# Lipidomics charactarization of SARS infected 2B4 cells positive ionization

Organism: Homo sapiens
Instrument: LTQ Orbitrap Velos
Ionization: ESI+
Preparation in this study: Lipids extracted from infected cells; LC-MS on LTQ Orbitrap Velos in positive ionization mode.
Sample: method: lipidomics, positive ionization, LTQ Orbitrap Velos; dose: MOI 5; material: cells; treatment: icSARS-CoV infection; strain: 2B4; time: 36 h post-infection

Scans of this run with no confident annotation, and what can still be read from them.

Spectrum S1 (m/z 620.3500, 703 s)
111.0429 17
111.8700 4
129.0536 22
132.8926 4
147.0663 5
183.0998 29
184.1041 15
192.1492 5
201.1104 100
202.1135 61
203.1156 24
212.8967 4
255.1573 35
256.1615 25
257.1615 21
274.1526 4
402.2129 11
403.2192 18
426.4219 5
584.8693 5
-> Tentative composition C30H52NO12+. The selected precursor is its M+2 isotope peak.

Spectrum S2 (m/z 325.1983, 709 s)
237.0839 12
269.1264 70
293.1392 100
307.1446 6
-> Tentative composition C18H29O5+. A better scan would help confirm this. Much of the strong signal is not assigned to this ion.

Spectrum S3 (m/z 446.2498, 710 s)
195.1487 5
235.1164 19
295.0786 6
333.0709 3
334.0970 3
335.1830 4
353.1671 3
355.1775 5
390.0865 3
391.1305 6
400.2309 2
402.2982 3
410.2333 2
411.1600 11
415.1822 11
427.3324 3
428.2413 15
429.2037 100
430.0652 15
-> Tentative composition C25H36NO6+. A better scan would help confirm this. Much of the strong signal is not assigned to this ion.

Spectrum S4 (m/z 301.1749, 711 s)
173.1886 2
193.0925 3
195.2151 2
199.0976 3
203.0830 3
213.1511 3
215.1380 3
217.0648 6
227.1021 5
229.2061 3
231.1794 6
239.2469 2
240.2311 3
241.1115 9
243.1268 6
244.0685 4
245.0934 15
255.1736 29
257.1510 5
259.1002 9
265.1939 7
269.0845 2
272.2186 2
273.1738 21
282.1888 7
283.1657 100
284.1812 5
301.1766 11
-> Tentative composition C17H26NaO3+.

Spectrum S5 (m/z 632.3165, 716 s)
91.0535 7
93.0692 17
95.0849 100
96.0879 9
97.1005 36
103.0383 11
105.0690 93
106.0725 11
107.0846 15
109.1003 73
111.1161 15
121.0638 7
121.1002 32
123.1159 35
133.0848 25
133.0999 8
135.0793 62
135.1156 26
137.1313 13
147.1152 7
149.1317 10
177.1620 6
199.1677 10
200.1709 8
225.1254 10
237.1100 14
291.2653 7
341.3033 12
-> Ranked ion formulas (unconfirmed): C37H46NO8+ 0.61. Assuming C37H46NO8+: fragments: 291.2653 C20H35O+, 237.1100 C13H17O4+, 225.1254 C16H17O+, 199.1677 C12H23O2+, 177.1620 C13H21+, 149.1317 C11H17+, 147.1152 C11H15+, 137.1313 C10H17+, 135.1156 C10H15+, 135.0793 C9H11O+, 133.0999 C10H13+, 123.1159 C9H15+, 121.1002 C9H13+, 121.0638 C8H9O+, 111.1161 C8H15+, 109.1003 C8H13+, 107.0846 C8H11+, 105.0690 C8H9+, 103.0383 C4H7O3+, 97.1005 C7H13+, 95.0849 C7H11+, 93.0692 C7H9+, 91.0535 C7H7+.

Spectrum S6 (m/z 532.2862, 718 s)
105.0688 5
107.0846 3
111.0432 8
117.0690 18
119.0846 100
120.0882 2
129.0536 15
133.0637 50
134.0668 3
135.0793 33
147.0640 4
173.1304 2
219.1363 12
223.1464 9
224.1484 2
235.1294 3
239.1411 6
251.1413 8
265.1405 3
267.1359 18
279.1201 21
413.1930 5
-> Ranked ion formulas (unconfirmed): C29H42NO8+ 0.86. Assuming C29H42NO8+: assigned ions: 413.1930 C24H29O6+, 279.1201 C15H19O5+, 267.1359 C18H19O2+, 251.1413 C18H19O+, 239.1411 C17H19O+, 223.1464 C17H19+, 219.1363 C14H19O2+, 147.0640 C6H11O4+, 135.0793 C9H11O+, 133.0637 C9H9O+, 129.0536 C6H9O3+, 119.0846 C9H11+, 117.0690 C9H9+, 111.0432 C6H7O2+, 105.0688 C8H9+.

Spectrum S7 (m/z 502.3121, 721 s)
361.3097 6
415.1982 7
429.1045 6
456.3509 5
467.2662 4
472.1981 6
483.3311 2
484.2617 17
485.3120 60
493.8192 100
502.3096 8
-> Tentative composition C29H44NO6+. A better scan would help confirm this. Much of the strong signal is not assigned to this ion.

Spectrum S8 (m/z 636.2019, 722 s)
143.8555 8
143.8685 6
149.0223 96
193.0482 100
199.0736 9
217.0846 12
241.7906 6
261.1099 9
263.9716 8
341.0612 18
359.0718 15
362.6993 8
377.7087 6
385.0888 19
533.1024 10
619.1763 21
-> Likely formula C33H30O12 ([M+NH4]+, ion C33H34NO12+).
Peak assignments: 149.0223 C8H5O3+ | 193.0482 C10H9O4+ | 199.0736 C13H11O2+ | 217.0846 C13H13O3+ | 261.1099 C15H17O4+ | 385.0888 C20H17O8+ | 533.1024 C28H21O11+ | 619.1763 C33H31O12+ (loss of NH3)

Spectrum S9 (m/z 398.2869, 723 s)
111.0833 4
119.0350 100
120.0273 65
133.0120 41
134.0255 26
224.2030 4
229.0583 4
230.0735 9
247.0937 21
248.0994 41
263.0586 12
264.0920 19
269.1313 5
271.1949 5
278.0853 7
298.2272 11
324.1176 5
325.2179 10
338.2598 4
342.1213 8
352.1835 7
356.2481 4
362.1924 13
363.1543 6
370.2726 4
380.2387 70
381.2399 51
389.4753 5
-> Tentative composition C22H40NO5+. Much of the strong signal is not assigned to this ion.

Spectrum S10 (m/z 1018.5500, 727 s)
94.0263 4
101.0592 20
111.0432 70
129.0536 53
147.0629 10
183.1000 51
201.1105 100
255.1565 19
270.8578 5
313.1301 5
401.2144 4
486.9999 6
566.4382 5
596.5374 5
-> Likely formula C50H80O20 ([M+NH4]+, ion C50H84NO20+).
Peak assignments: 101.0592 C5H9O2+ | 111.0432 C6H7O2+ | 129.0536 C6H9O3+ | 183.1000 C10H15O3+ | 201.1105 C10H17O4+ | 255.1565 C14H23O4+ | 401.2144 C20H33O8+ | 566.4382 C33H60NO6+ | 596.5374 C40H70NO2+
Structure candidates for C50H80O20 [M+NH4]+, most likely first: O=C1CCCCC(=O)OCCCCOC(=O)CCCCC(=O)OCCCCOC(=O)CCCCC(=O)OCCCCOC(=O)CCCCC(=O)OCCCCOC(=O)CCCCC(=O)OCCCCO1 13% | not listed 87%

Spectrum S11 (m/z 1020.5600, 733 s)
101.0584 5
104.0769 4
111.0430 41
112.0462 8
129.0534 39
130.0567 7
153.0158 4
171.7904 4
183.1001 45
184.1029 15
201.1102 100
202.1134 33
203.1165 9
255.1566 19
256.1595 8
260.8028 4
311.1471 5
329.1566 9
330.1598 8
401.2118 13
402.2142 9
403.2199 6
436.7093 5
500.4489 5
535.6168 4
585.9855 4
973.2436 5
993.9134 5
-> Low-mass fragments fit 129.0534 C6H9O3+, 111.0430 C6H7O2+.

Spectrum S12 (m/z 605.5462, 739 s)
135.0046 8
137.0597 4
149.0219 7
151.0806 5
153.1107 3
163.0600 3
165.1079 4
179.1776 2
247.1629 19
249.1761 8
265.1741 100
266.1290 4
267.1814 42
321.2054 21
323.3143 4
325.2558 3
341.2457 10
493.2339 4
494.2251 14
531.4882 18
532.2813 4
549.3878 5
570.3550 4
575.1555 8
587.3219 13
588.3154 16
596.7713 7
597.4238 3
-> Ion formula C39H73O4+; adduct and structure open. A better scan would help confirm this.

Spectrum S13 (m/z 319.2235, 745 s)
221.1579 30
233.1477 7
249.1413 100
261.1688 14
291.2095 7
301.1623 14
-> Tentative composition C20H31O3+. A better scan would help confirm this. Much of the strong signal is not assigned to this ion.

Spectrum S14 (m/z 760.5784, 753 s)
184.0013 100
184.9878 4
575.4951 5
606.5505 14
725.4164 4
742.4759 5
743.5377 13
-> Tentative composition C42H83NO8P+. A better scan would help confirm this.

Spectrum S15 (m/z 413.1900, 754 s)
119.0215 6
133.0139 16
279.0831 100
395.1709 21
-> Tentative composition C22H30NaO6+. A better scan would help confirm this.
Peak assignments: 279.0831 C14H15O6+

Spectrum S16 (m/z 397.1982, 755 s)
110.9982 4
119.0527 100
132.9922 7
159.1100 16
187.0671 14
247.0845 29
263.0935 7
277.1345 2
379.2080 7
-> Tentative composition C24H29O5+. A better scan would help confirm this. Much of the strong signal is not assigned to this ion.

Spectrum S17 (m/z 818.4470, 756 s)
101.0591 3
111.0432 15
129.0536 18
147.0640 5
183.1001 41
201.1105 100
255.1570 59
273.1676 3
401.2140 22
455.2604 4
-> Likely formula C40H64O16 ([M+NH4]+, ion C40H68NO16+).
Peak assignments: 111.0432 C6H7O2+ | 129.0536 C6H9O3+ | 147.0640 C6H11O4+ | 183.1001 C10H15O3+ | 201.1105 C10H17O4+ | 255.1570 C14H23O4+ | 401.2140 C20H33O8+ | 455.2604 C24H39O8+
Structure candidates for C40H64O16 [M+NH4]+, most likely first: O=C1CCCCC(=O)OCCCCOC(=O)CCCCC(=O)OCCCCOC(=O)CCCCC(=O)OCCCCOC(=O)CCCCC(=O)OCCCCO1 36% | not listed 64%

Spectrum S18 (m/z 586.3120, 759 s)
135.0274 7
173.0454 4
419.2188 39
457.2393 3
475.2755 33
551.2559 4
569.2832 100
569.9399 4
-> [M+NH4]+ of C36H40O6; best candidate, uncertain: CC(C)(c1ccc(O)cc1)c1ccc(OCC(O)COc2ccc(C(C)(C)c3ccc(OCC4CO4)cc3)cc2)cc1. Class: Benzene and substituted derivatives. A better scan would help confirm this.
Peak assignments: 135.0274 C4H7O5+ | 419.2188 C27H31O4+ | 569.2832 C36H41O6+ (loss of NH3)
Structure candidates for C36H40O6 [M+NH4]+, most likely first: CC(C)(c1ccc(O)cc1)c1ccc(OCC(O)COc2ccc(C(C)(C)c3ccc(OCC4CO4)cc3)cc2)cc1 52% | CC1(C)c2ccc(cc2)OCC(O)COc2ccc(cc2)C(C)(C)c2ccc(cc2)OCC(O)COc2ccc1cc2 11% | not listed 37%

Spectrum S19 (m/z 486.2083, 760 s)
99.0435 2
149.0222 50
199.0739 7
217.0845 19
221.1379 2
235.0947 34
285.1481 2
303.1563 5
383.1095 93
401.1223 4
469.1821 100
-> Likely formula C26H28O8 ([M+NH4]+, ion C26H32NO8+).
Peak assignments: 149.0222 C8H5O3+ | 199.0739 C13H11O2+ | 217.0845 C13H13O3+ | 235.0947 C13H15O4+ | 303.1563 C18H23O4+ | 383.1095 C21H19O7+ | 469.1821 C26H29O8+ (loss of NH3)
Structure candidates for C26H28O8 [M+NH4]+, most likely first: CC1(C)COC(=O)c2ccc(cc2)C(=O)OCC(C)(C)COC(=O)c2ccc(cc2)C(=O)OC1 23% | CC1(C)COC(=O)c2cccc(c2)C(=O)OCC(C)(C)COC(=O)c2cccc(c2)C(=O)OC1 20% | CC1(C)COC(=O)c2ccccc2C(=O)OCC(C)(C)COC(=O)c2ccccc2C(=O)OC1 17% | O=C1OCCCCCOC(=O)c2ccc(cc2)C(=O)OCCCCCOC(=O)c2ccc1cc2 4% | not listed 36%
